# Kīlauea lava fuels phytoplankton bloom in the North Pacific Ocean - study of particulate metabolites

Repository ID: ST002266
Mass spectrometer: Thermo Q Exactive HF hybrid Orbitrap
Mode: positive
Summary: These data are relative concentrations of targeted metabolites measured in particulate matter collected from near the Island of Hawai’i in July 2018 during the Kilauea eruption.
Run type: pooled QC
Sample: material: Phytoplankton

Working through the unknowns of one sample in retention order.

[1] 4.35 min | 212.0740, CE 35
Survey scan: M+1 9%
strong: [70.066 [C4H8N+]	95.050 [C6H7O+]	141.001 [C6H5O2S+]	212.074 [precursor]]
medium: [53.039 [C4H5+]	71.074	96.053	105.045	142.004	142.996]
Call: [M+H]+ of C10H13NO2S; a weak lead is 1-(benzenesulfonyl)pyrrolidine, O=S(=O)(c1ccccc1)N1CCCC1 or something close to it.
Chance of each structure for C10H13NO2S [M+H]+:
- 1-(benzenesulfonyl)pyrrolidine, O=S(=O)(c1ccccc1)N1CCCC1 45%
- not listed 55%

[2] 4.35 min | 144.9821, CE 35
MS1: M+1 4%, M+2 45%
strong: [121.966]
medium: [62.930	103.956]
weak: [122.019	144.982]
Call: Reads as inorganic or metal-containing ion.

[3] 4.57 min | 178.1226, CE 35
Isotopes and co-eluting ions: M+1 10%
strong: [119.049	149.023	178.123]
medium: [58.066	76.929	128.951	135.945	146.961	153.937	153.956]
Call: Tentative composition C11H16NO+. Some main peaks are unassigned, so the spectrum may be mixed.

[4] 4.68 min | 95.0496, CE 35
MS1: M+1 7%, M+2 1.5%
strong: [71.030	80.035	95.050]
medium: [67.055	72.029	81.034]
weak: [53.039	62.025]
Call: No annotation.

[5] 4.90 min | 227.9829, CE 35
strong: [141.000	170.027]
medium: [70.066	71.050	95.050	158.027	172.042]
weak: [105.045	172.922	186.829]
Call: No confident match or formula. The spectrum may be mixed.

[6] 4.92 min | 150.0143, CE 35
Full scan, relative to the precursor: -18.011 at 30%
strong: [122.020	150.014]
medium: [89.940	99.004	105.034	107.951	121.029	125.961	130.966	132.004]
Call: Mass differences fit H2O to 132.004, CO to 122.020.

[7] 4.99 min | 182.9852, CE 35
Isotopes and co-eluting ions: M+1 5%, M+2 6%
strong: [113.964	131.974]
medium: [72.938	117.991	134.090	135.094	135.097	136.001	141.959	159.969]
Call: Reads as inorganic or metal-containing ion.

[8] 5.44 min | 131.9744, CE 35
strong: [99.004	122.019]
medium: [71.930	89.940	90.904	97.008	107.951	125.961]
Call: Reads as inorganic or metal-containing ion. The spectrum may be mixed.

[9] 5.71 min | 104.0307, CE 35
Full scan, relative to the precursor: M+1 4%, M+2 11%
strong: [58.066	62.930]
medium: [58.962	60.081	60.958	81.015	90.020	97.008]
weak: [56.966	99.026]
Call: Unknown.

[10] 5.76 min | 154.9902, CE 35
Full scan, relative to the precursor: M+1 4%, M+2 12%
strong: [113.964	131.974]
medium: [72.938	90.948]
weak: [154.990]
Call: Reads as inorganic or metal-containing ion.

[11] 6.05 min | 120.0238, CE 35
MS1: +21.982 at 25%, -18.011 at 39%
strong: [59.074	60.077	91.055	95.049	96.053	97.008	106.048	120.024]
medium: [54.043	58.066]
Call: No annotation.

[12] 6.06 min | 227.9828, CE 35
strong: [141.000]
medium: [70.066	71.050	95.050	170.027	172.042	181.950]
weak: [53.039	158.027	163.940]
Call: Unassigned. The spectrum may be mixed.

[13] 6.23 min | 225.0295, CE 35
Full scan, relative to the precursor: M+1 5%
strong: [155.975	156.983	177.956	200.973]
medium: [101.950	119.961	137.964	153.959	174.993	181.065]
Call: Reads as inorganic or metal-containing ion.

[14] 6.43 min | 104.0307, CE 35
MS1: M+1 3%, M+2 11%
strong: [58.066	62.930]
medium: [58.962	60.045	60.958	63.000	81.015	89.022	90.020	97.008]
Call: Unknown.

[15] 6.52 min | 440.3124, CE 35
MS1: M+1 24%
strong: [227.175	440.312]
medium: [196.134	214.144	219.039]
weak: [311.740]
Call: Ranked ion formulas (unconfirmed): C23H42N3O5+, score 0.60. Top candidate: [M+H]+ of C23H41N3O5. Assuming C23H42N3O5+: main product ions: 227.175 C12H23N2O2+, 214.144 C11H20NO3+, 196.134 C11H18NO2+.
